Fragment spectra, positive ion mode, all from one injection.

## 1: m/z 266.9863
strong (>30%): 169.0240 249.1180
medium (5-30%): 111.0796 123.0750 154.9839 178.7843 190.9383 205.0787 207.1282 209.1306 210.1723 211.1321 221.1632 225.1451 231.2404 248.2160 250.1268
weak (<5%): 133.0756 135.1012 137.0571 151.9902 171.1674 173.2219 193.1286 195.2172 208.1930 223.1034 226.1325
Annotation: Reads as inorganic or metal-containing ion. A better scan would help confirm this. tR 4113 s.

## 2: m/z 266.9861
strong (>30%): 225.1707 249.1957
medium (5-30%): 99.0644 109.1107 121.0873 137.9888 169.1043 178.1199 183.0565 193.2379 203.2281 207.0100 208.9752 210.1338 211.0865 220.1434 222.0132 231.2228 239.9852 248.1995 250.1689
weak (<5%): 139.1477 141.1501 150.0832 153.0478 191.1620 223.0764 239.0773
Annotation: Reads as inorganic or metal-containing ion. A better scan would help confirm this. tR 4189 s.

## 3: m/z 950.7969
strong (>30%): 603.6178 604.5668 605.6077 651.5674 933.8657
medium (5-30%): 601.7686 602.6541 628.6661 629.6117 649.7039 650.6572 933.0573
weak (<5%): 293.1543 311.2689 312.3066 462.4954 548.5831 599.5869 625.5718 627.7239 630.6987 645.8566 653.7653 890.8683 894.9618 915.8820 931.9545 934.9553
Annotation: Best ion formula, uncertain: C57H109NO7P+. A better scan would help confirm this. tR 4206 s.
Peak formulas, by exact mass: 604.5668 C39H74NO3+; 651.5674 C37H80O6P+

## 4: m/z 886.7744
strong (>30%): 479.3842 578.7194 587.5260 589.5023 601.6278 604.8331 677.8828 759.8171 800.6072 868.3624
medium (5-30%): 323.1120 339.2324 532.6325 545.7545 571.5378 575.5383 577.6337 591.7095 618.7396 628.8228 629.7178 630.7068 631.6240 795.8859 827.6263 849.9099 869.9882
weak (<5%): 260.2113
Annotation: Best ion formula, uncertain: C56H102NO6+. What was isolated is the M+2 isotope of that ion. tR 4208 s.

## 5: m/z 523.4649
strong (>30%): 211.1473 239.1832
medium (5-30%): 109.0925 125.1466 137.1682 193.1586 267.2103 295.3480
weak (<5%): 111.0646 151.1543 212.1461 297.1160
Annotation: Candidate ion formulas, none certain: C32H63N2OS+, score 0.23. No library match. tR 4222 s.

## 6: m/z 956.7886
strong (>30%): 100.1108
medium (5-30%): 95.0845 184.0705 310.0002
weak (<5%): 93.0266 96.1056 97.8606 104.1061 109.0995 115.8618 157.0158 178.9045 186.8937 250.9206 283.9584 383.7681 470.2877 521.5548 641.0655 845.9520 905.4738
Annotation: Best ion formula, uncertain: C57H107NNaO8+. This ion alone may not settle the call. tR 4236 s.

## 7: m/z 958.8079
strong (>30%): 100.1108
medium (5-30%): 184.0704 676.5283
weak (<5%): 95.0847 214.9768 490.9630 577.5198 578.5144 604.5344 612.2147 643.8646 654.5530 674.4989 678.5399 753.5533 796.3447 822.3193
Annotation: Best ion formula, uncertain: C57H109NNaO8+. This ion alone may not settle the call. tR 4264 s.

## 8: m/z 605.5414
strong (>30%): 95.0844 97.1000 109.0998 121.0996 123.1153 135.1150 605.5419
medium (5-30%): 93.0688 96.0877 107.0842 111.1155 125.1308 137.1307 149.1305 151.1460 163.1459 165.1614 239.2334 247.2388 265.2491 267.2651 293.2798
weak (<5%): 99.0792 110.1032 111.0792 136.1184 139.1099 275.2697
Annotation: Best ion formula, uncertain: C39H71O4+. What was isolated is the M+2 isotope of that ion. tR 4307 s.

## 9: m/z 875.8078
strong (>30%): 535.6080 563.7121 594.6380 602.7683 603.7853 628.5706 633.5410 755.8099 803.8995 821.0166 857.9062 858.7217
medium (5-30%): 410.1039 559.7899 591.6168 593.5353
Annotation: Best ion formula, uncertain: C56H107O6+. This ion alone may not settle the call. tR 4312 s.

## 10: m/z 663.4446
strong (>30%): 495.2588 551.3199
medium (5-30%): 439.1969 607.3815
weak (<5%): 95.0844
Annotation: Neutral losses: C4H8 to 607.3815. Candidate ion formulas, none certain: C38H63O9+, score 0.21. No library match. tR 4349 s.

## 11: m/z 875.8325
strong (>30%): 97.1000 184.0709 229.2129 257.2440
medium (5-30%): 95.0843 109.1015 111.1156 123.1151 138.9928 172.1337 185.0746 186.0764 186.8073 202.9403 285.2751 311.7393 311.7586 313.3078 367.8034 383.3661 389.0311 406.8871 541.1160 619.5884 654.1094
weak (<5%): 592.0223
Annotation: Fragments with one fitting formula: 172.1337 C9H18NO2+, 109.1015 C8H13+. Formula: undetermined. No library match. tR 4405 s.

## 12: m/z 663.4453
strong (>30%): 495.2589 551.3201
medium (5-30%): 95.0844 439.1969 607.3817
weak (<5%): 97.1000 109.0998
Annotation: Candidate ion formulas, none certain: C38H63O9+, score 0.48. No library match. tR 4410 s.

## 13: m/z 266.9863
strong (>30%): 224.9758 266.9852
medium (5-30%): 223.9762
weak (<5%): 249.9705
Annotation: Reads as inorganic or metal-containing ion. tR 4456 s.

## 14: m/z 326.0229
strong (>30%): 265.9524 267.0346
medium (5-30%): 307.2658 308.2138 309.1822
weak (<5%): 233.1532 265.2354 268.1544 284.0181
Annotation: Reads as inorganic or metal-containing ion. A better scan would help confirm this. tR 4460 s.

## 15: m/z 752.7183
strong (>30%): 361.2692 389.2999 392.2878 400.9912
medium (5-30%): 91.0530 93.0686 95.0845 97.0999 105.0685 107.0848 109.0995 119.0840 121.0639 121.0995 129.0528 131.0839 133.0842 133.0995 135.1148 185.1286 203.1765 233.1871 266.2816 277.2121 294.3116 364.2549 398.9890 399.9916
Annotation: Fragments with one fitting formula: 107.0848 C8H11+. Formula: undetermined. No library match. tR 4523 s.

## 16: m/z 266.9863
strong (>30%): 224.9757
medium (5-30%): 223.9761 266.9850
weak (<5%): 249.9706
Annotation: Reads as inorganic or metal-containing ion. tR 4525 s.

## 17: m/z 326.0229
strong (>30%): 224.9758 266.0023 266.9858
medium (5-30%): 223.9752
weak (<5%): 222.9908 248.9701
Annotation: Reads as inorganic or metal-containing ion. tR 4529 s.

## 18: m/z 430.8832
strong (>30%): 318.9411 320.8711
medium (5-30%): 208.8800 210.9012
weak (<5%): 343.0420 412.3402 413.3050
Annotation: Reads as inorganic or metal-containing ion. A better scan would help confirm this. tR 4541 s.

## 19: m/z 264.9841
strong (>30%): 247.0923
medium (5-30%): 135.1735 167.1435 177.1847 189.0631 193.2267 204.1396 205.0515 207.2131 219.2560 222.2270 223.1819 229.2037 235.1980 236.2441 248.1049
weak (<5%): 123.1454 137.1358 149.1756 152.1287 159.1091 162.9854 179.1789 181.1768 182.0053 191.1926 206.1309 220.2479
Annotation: Reads as inorganic or metal-containing ion. A better scan would help confirm this. tR 4571 s.

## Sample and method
Organism or sample type: Homo sapiens
Mass spectrometer: LTQ Orbitrap Velos
Strain: Calu-3
Treatment: pandemic H1N1 influenza virus (Cal04)
Extract: MPLEx chloroform/methanol, organic phase (lipids)
Method: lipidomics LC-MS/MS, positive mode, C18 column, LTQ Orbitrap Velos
Time: 7 h
Material: cultured lung cells, lipid extract
Project: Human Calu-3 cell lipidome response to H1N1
